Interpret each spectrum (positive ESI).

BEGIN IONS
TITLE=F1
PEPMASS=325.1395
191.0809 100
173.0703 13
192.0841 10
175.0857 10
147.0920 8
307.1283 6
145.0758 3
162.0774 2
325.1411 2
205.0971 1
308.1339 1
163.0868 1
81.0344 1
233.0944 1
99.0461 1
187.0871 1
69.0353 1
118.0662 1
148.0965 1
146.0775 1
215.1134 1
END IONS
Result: [M+H]+ of C15H20N2O6, probably Quinoxalinedione + 2Methyl +, Cc1cc2[nH]c(=O)c(=O)n(CC(O)C(O)C(O)CO)c2cc1C. Likely class: Diazanaphthalenes. Retention 194 s.
Fragment ions: m/z 325.1411 C15H21N2O6+ (precursor); m/z 307.1283 C15H19N2O5+; m/z 191.0809 C10H11N2O2+ from *n1c(=O)c(=O)[nH]c2cc(C)c(C)cc21; m/z 175.0857 C10H11N2O+; m/z 173.0703 C10H9N2O+; m/z 147.0920 C9H11N2+
Chance of each structure for C15H20N2O6 [M+H]+: Quinoxalinedione + 2Methyl +, Cc1cc2[nH]c(=O)c(=O)n(CC(O)C(O)C(O)CO)c2cc1C, p=79%; Cc1cc2[nH]c(=O)c(=O)[nH]c2c(CC(O)C(O)C(O)CO)c1C, p=5%; other, p=16%

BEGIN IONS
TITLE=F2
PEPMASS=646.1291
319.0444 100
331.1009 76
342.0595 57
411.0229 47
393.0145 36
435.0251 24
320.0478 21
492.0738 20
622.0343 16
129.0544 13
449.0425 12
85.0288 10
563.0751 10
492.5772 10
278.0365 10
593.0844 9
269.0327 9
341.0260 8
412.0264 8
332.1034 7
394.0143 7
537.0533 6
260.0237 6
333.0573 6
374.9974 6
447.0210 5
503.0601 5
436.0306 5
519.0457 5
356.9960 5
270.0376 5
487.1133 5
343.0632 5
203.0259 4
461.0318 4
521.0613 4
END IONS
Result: Small ions: 129.0544 C6H9O3+, 85.0288 C4H5O2+. Retention 212 s.

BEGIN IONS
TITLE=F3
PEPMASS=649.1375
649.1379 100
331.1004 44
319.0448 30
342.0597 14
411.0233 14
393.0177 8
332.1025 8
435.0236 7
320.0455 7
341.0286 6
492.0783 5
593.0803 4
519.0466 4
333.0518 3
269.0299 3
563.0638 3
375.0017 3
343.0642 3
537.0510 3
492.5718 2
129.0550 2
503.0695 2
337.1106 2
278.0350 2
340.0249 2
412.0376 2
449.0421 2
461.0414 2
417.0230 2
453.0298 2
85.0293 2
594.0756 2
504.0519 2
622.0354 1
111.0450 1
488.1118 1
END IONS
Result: Tentatively myricetin-3-rutinoside, CC1OC(OCC2OC(Oc3c(-c4cc(O)c(O)c(O)c4)oc4cc(O)cc(O)c4c3=O)C(O)C(O)C2O)C(O)C(O)C1O or a related isomer (C27H30O17, [M+Na]+). Retention 213 s.
Fragment ions: m/z 649.1379 C27H30NaO17+ (precursor); m/z 537.0510 C22H17O16+; m/z 341.0286 C17H9O8+; m/z 337.1106 C11H22NaO10+; m/z 319.0448 C15H11O8+; m/z 269.0299 C11H9O8+; m/z 129.0550 C6H9O3+
Chance of each structure for C27H30O17 [M+Na]+: myricetin-3-rutinoside, CC1OC(OCC2OC(Oc3c(-c4cc(O)c(O)c(O)c4)oc4cc(O)cc(O)c4c3=O)C(O)C(O)C2O)C(O)C(O)C1O, p=15%; CC1OC(Oc2c(-c3cc(O)c(O)c(O)c3)oc3cc(O)cc(O)c3c2=O)C(O)C(OC2OC(CO)C(O)C(O)C2O)C1O, p=13%; O=c1c(OC2OC(COC3OC(CO)CC(O)C3O)C(O)C(O)C2O)c(-c2cc(O)c(O)c(O)c2)oc2cc(O)cc(O)c12, p=9%; CC1OC(Oc2cc(-c3oc4cc(O)cc(O)c4c(=O)c3O)cc(O)c2O)C(O)C(OC2OC(CO)C(O)C(O)C2O)C1O, p=4%; CC1OC(OCC2OC(Oc3cc(O)c4c(=O)c(O)c(-c5cc(O)c(O)c(O)c5)oc4c3)C(O)C(O)C2O)C(O)C(O)C1O, p=3%; other, p=56%

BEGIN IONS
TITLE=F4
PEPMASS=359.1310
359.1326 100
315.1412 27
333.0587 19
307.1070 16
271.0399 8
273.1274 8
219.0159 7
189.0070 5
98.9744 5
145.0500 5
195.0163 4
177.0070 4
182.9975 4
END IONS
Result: The ion is C14H24NaO9+. This scan alone may not settle the call. Retention 227 s.

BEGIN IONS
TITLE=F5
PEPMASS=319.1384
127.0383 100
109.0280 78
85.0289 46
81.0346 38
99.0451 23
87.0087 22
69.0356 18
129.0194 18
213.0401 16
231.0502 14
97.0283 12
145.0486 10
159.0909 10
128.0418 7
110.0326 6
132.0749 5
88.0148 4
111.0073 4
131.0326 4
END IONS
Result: Small ions: 159.0909 C10H11N2+, 97.0283 C5H5O2+, 85.0289 C4H5O2+. Retention 227 s.

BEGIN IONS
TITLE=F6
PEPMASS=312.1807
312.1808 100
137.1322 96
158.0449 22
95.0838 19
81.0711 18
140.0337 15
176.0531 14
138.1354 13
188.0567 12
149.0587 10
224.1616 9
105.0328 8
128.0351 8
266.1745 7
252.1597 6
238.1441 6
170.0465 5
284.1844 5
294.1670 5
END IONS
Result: C16H26NO5+; most likely C16H25NO5 as [M+H]+. No structure assigned. Retention 237 s.
Fragment ions: m/z 312.1808 C16H26NO5+ (precursor); m/z 284.1844 C15H26NO4+; m/z 266.1745 C15H24NO3+; m/z 252.1597 C14H22NO3+; m/z 238.1441 C13H20NO3+; m/z 158.0449 C6H8NO4+; m/z 149.0587 C9H9O2+; m/z 140.0337 C6H6NO3+; m/z 137.1322 C10H17+; m/z 105.0328 C7H5O+

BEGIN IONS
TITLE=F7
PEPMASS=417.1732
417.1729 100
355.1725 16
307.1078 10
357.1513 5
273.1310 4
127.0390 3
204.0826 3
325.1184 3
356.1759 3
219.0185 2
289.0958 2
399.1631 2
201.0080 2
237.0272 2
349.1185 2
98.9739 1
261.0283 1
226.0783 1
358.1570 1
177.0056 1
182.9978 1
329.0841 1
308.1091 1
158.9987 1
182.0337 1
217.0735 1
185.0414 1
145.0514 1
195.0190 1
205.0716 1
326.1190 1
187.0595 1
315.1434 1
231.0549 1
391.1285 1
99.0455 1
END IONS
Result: Tentatively CCCC(C)OC1OC(COC(=O)CC(C)(O)CC(=O)O)C(O)C(O)C1O or a related isomer (C17H30O10, [M+Na]+). Retention 238 s.
Fragment ions: m/z 417.1729 C17H30NaO10+ (precursor); m/z 399.1631 C17H28NaO9+; m/z 357.1513 C15H26NaO8+; m/z 355.1725 C16H28NaO7+; m/z 329.0841 C12H18NaO9+; m/z 315.1434 C15H23O7+; m/z 273.1310 C11H22NaO6+; m/z 187.0595 C8H11O5+; m/z 185.0414 C6H10NaO5+; m/z 127.0390 C6H7O3+
Chance of each structure for C17H30O10 [M+Na]+: CCCC(C)OC1OC(COC(=O)CC(C)(O)CC(=O)O)C(O)C(O)C1O, p=52%; other, p=48%

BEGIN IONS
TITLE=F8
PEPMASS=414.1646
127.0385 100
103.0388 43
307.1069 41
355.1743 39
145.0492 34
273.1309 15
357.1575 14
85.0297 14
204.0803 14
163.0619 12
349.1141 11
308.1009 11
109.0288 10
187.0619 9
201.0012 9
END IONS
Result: Small ions: 109.0288 C6H5O2+, 103.0388 C4H7O3+. Retention 239 s.

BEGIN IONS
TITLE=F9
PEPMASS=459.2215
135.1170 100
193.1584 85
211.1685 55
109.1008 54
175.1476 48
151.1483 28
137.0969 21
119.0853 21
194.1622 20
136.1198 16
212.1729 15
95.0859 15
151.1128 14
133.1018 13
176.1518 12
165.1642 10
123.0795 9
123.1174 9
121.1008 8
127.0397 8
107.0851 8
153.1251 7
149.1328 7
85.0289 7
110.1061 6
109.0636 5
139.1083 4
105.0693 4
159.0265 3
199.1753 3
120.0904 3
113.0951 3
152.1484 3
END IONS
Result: Tentatively CC1=CC(=O)CC(C)(C)C1CCC(C)OC1OC(COC(=O)CC(=O)O)C(O)C(O)C1O or a related isomer (C22H34O10, [M+H]+). Likely class: Fatty Acyls. Retention 258 s.
Fragment ions: m/z 211.1685 C13H23O2+; m/z 193.1584 C13H21O+; m/z 175.1476 C13H19+; m/z 165.1642 C12H21+; m/z 151.1483 C11H19+; m/z 149.1328 C11H17+; m/z 135.1170 C10H15+; m/z 133.1018 C10H13+; m/z 127.0397 C6H7O3+; m/z 123.1174 C9H15+; m/z 123.0795 C8H11O+; m/z 121.1008 C9H13+; m/z 119.0853 C9H11+; m/z 109.1008 C8H13+; m/z 109.0636 C7H9O+; m/z 107.0851 C8H11+; m/z 95.0859 C7H11+; m/z 85.0289 C4H5O2+
Chance of each structure for C22H34O10 [M+H]+: CC1=CC(=O)CC(C)(C)C1CCC(C)OC1OC(COC(=O)CC(=O)O)C(O)C(O)C1O, p=68%; other, p=32%

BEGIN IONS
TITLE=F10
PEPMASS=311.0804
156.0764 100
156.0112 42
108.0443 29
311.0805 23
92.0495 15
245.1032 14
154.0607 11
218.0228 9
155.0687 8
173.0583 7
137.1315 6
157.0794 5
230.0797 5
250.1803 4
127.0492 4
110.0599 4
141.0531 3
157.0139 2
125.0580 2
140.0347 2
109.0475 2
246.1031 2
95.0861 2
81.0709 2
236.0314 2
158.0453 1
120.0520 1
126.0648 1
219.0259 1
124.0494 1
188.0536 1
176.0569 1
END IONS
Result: [M+H]+ of C12H14N4O4S, probably Sulfadimethoxine, COc1cc(NS(=O)(=O)c2ccc(N)cc2)nc(OC)n1. Likely class: Benzene and substituted derivatives. Retention 261 s.
Fragment ions: m/z 311.0805 C12H15N4O4S+ (precursor); m/z 245.1032 C12H13N4O2+; m/z 218.0228 C6H8N3O4S+ from *S(=O)(=O)Nc1cc(OC)nc(OC)n1; m/z 156.0764 C6H10N3O2+ from *Nc1cc(OC)nc(OC)n1; m/z 156.0112 C6H6NO2S+ from *S(=O)(=O)c1ccc(N)cc1; m/z 154.0607 C6H8N3O2+ from *Nc1cc(OC)nc(OC)n1; m/z 127.0492 C5H7N2O2+; m/z 108.0443 C6H6NO+; m/z 92.0495 C6H6N+ from *c1ccc(N)cc1
Chance of each structure for C12H14N4O4S [M+H]+: Sulfadimethoxine, COc1cc(NS(=O)(=O)c2ccc(N)cc2)nc(OC)n1, p=79%; sulphamoprine, COc1cc(OC)nc(NS(=O)(=O)c2ccc(N)cc2)n1, p=9%; Sulfadoxine, COc1ncnc(NS(=O)(=O)c2ccc(N)cc2)c1OC, p=5%; other, p=7%

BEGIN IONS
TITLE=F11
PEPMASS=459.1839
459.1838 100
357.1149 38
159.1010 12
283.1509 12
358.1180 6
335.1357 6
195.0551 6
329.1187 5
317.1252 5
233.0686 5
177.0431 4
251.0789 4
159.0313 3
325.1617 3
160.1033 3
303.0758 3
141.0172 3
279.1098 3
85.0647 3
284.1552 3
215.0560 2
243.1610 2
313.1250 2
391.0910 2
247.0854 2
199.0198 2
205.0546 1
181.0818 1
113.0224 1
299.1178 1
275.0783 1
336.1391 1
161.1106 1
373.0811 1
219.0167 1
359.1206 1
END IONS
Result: C19H32NaO11+; most likely C19H32O11 as [M+Na]+. No structure assigned. This scan alone may not settle the call. Retention 300 s.
Fragment ions: m/z 459.1838 C19H32NaO11+ (precursor); m/z 357.1149 C14H22NaO9+; m/z 329.1187 C13H22NaO8+; m/z 325.1617 C15H26NaO6+; m/z 313.1250 C13H22NaO7+; m/z 283.1509 C13H24NaO5+; m/z 159.1010 C8H15O3+; m/z 141.0172 C6H5O4+; m/z 85.0647 C5H9O+

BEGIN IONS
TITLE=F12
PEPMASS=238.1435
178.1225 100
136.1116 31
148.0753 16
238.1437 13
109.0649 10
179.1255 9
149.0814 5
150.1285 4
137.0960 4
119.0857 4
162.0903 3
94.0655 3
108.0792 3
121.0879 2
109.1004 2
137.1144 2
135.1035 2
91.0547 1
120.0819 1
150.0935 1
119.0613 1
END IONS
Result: C13H20NO3+; most likely C13H19NO3 as [M+H]+. No structure assigned. Retention 330 s.
Fragment ions: m/z 238.1437 C13H20NO3+ (precursor); m/z 178.1225 C11H16NO+; m/z 148.0753 C9H10NO+; m/z 136.1116 C9H14N+; m/z 109.0649 C7H9O+

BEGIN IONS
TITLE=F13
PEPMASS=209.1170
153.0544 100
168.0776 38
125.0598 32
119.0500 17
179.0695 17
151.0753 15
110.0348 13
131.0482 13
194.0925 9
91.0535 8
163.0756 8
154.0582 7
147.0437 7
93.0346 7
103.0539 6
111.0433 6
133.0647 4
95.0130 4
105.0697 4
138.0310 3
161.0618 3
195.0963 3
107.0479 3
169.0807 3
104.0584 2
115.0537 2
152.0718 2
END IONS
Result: The ion is C12H17O3+. Likely class: Phenol ethers. Retention 349 s.
Fragment ions: m/z 179.0695 C10H11O3+; m/z 168.0776 C9H12O3+•; m/z 163.0756 C10H11O2+; m/z 153.0544 C8H9O3+; m/z 151.0753 C9H11O2+; m/z 147.0437 C9H7O2+; m/z 133.0647 C9H9O+; m/z 131.0482 C9H7O+; m/z 125.0598 C7H9O2+; m/z 111.0433 C6H7O2+; m/z 103.0539 C8H7+; m/z 91.0535 C7H7+

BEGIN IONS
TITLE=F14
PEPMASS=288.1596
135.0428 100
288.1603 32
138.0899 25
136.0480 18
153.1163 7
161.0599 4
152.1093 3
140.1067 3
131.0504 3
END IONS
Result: Best ion formula, uncertain: C17H22NO3+. This scan alone may not settle the call. Retention 358 s.

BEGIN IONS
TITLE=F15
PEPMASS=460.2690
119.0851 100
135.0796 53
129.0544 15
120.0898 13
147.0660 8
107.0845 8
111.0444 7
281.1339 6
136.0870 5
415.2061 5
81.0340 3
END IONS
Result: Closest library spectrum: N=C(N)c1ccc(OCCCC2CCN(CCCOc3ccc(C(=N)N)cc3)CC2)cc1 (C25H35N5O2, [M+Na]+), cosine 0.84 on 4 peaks; too weak to name it. Small ions: 129.0544 C6H9O3+, 119.0851 C9H11+, 111.0444 C6H7O2+. Retention 378 s.

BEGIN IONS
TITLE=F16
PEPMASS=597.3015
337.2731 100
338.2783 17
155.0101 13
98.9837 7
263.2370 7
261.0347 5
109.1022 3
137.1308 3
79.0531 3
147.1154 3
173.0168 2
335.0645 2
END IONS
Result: Tentatively the lipid LPI 18:2 (C27H49O12P, [M+H]+). Retention 396 s.
Fragment ions: m/z 337.2731 C21H37O3+; m/z 263.2370 C18H31O+; m/z 155.0101 C3H8O5P+; m/z 98.9837 H4O4P+

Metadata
Source given for the study: food metagenome
Acquired on: maXis
Method: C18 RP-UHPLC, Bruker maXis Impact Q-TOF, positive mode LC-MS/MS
Material: food and beverage
Extract: ethanol
Study: Global Foodomics dataset 3500
